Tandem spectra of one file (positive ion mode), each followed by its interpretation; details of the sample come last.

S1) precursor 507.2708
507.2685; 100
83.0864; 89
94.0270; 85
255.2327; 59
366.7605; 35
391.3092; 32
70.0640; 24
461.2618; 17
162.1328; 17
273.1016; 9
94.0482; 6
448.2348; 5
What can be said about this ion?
Small ions: 83.0864 C6H11+, 70.0640 C4H8N+. RT 8.2 min.

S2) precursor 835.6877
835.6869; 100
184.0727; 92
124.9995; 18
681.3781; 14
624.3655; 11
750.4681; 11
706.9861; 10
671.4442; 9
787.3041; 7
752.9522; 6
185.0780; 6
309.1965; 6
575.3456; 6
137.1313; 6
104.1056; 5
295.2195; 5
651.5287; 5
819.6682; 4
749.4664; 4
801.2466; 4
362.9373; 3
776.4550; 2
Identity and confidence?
Best ion formula, uncertain: C46H96N2O8P+. RT 8.2 min.
Peak formulas, by exact mass: 835.6869 = C46H96N2O8P+ precursor; 651.5287 = C36H76O7P+ (loss of C10H20N2O); 184.0727 = C5H15NO4P+; 137.1313 = C10H17+; 124.9995 = C2H6O4P+

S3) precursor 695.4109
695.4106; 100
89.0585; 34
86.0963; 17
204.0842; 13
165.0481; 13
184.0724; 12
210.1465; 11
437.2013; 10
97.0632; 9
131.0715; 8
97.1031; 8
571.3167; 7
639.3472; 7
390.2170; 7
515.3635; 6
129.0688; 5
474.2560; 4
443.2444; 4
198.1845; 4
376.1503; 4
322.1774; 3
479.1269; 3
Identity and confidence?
Neutral losses: C4H8 to 639.3472. Small ions: 86.0963 C5H12N+. RT 8.2 min.

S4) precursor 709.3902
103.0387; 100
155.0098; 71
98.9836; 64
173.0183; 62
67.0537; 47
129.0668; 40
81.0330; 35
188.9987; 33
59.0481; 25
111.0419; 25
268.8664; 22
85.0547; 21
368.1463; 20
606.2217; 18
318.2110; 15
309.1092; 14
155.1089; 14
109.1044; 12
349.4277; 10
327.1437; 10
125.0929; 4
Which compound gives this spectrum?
Small ions: 103.0387 C4H7O3+, 67.0537 C5H7+, 59.0481 C3H7O+. RT 8.2 min.

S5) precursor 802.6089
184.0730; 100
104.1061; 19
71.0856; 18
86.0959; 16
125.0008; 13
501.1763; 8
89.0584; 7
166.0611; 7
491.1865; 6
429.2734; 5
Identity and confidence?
Small ions: 104.1061 C5H14NO+, 86.0959 C5H12N+, 71.0856 C5H11+. RT 8.2 min.

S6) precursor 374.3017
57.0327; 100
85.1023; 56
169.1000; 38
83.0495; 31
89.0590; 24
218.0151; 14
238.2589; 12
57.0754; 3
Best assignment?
Small ions: 89.0590 C4H9O2+, 83.0495 C5H7O+, 57.0327 C3H5O+. RT 8.2 min.

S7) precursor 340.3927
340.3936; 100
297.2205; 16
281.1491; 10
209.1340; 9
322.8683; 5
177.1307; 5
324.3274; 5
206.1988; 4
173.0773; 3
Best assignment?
The ion is C23H50N+. This scan alone may not settle the call. RT 8.2 min.

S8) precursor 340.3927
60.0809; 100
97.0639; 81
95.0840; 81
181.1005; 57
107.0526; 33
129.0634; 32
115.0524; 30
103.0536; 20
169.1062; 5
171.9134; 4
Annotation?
The ion is C23H50N+. This scan alone may not settle the call. Some main peaks are unassigned, so the spectrum may be mixed. RT 8.2 min.

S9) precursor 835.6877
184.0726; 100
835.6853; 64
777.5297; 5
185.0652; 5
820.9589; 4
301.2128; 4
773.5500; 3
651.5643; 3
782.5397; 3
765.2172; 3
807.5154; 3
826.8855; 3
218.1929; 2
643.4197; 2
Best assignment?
The ion is C46H96N2O8P+. This scan alone may not settle the call. RT 8.2 min.
Peak formulas, by exact mass: 835.6853 = C46H96N2O8P+ precursor; 184.0726 = C5H15NO4P+

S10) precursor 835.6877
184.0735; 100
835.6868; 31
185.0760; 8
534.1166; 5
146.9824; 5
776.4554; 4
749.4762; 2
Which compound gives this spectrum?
The ion is C46H96N2O8P+. This scan alone may not settle the call. RT 8.3 min.
Peak formulas, by exact mass: 835.6868 = C46H96N2O8P+ precursor; 184.0735 = C5H15NO4P+

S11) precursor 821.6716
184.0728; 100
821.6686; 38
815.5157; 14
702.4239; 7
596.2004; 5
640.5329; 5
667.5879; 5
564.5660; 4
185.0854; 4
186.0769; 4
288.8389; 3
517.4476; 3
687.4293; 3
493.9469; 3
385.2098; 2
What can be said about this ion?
Best ion formula, uncertain: C45H94N2O8P+. RT 8.3 min.
Peak formulas, by exact mass: 821.6686 = C45H94N2O8P+ precursor; 184.0728 = C5H15NO4P+

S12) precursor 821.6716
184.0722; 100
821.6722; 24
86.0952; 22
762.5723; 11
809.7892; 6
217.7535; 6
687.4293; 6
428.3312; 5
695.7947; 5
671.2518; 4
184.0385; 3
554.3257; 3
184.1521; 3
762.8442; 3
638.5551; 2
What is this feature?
Likely formula C45H90NO8P ([M+NH4]+, ion C45H94N2O8P+). RT 8.3 min.
Peak formulas, by exact mass: 821.6722 = C45H94N2O8P+ precursor; 428.3312 = C31H42N+; 184.0722 = C5H15NO4P+

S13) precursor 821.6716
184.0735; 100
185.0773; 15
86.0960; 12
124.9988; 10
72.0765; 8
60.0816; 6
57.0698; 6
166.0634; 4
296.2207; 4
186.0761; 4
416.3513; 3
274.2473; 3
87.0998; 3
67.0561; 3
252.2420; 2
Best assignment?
Best ion formula, uncertain: C45H94N2O8P+. RT 8.3 min.
Peak formulas, by exact mass: 296.2207 = C17H30NO3+; 184.0735 = C5H15NO4P+; 166.0634 = C5H13NO3P+; 86.0960 = C5H12N+; 60.0816 = C3H10N+; 57.0698 = C4H9+

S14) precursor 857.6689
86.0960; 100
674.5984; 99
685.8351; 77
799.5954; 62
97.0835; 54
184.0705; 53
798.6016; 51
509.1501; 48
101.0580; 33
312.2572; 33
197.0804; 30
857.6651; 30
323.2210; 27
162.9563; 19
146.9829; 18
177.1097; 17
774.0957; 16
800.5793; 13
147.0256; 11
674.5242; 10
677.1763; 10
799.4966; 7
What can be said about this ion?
The ion is C46H95N2NaO8P+. This scan alone may not settle the call. RT 8.3 min.
Peak formulas, by exact mass: 857.6651 = C46H95N2NaO8P+ precursor; 799.5954 = C42H85N2NaO8P+ (loss of C4H10); 798.6016 = C43H86NNaO8P+ (loss of C3H9N); 147.0256 = C3H8NaO5+; 146.9829 = C4H4O4P+; 86.0960 = C5H12N+

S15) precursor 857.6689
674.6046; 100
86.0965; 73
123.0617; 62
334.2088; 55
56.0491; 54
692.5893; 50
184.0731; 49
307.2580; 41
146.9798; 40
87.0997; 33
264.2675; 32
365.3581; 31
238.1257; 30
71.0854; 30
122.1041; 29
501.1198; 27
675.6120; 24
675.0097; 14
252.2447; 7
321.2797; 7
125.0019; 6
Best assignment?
The ion is C46H95N2NaO8P+. This scan alone may not settle the call. RT 8.3 min.
Peak formulas, by exact mass: 321.2797 = C21H37O2+; 307.2580 = C15H35N2O4+; 86.0965 = C5H12N+; 71.0854 = C5H11+; 56.0491 = C3H6N+

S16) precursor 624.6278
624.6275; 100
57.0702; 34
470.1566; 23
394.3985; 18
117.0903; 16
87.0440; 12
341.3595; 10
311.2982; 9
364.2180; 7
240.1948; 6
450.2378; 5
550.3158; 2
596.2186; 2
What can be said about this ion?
Best ion formula, uncertain: C40H82NO3+. RT 8.3 min.

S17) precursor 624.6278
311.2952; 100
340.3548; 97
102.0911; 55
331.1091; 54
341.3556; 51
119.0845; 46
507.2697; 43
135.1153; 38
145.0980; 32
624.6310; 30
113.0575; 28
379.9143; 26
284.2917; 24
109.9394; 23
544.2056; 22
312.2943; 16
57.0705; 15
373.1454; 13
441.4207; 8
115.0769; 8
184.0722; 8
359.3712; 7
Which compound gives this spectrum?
Best ion formula, uncertain: C40H82NO3+. RT 8.3 min.

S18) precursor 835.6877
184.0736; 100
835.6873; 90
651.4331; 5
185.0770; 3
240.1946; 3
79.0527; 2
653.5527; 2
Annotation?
The ion is C46H96N2O8P+. Class: Glycerophospholipids. RT 8.3 min.
Peak formulas, by exact mass: 835.6873 = C46H96N2O8P+ precursor; 184.0736 = C5H15NO4P+

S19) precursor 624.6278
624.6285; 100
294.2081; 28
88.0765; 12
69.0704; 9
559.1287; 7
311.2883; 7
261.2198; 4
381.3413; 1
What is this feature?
Best ion formula, uncertain: C40H82NO3+. This scan alone may not settle the call. RT 8.3 min.

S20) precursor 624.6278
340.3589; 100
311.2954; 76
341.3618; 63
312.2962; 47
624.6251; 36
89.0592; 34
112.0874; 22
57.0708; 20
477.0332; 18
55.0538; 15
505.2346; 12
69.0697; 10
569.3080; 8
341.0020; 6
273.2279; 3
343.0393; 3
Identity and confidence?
Likely formula C40H81NO3 ([M+H]+, ion C40H82NO3+). RT 8.3 min.
Ranked candidates for C40H81NO3 [M+H]+: 2-[2-hydroxyethyl(octadecyl)amino]ethyl octadecanoate, CCCCCCCCCCCCCCCCCCN(CCO)CCOC(=O)CCCCCCCCCCCCCCCCC: 0.16; something else: 0.84
Peak formulas, by exact mass: 624.6251 = C40H82NO3+ precursor; 340.3589 = C22H46NO+; 311.2954 = C20H39O2+; 69.0697 = C5H9+; 57.0708 = C4H9+; 55.0538 = C4H7+

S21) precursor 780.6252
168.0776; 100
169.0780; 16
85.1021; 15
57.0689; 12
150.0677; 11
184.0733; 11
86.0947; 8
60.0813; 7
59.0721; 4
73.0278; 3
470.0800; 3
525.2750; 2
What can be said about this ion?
Small ions: 60.0813 C3H10N+, 57.0689 C4H9+. RT 8.3 min.

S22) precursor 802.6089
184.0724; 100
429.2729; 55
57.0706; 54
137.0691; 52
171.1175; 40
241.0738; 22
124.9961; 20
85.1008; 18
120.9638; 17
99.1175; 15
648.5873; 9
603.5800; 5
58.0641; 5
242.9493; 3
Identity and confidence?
Small ions: 171.1175 C13H15+, 99.1175 C7H15+, 85.1008 C6H13+, 57.0706 C4H9+. RT 8.3 min.

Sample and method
Sample origin: Tolypocladium inflatum
Acquired on: 6545 Q-TOF LC/MS
Study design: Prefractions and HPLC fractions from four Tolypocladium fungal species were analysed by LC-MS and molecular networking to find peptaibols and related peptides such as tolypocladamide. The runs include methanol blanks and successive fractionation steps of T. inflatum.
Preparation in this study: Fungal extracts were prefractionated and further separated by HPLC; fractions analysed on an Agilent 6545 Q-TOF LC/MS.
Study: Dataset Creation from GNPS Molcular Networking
Keywords: fungi, peptaibols, peptaibiotics, tolypocladamide
Repository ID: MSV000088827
